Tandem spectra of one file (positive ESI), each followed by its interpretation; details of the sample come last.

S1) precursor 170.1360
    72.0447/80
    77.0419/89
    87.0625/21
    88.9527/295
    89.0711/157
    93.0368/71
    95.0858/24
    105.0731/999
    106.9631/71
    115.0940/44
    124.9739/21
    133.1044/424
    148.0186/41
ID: No confident formula. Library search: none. Elutes at 7.2 min.

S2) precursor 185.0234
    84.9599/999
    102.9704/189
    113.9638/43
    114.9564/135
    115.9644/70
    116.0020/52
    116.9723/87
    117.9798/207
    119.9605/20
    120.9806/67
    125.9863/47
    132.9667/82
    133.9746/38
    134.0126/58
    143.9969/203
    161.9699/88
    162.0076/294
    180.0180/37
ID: Likely inorganic or metal-containing ion. Elutes at 7.3 min.

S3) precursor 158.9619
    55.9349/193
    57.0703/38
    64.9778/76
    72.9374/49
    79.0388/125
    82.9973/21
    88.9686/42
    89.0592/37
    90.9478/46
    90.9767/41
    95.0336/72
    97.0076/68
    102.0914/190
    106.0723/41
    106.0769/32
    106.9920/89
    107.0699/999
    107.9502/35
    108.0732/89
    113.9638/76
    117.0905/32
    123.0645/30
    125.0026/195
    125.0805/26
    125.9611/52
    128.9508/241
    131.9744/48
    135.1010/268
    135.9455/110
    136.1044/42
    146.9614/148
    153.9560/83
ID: Likely inorganic or metal-containing ion. A better scan would help confirm this. Elutes at 7.3 min.

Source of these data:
Acquired on: Q-Exactive plus
Run type: blank
Project: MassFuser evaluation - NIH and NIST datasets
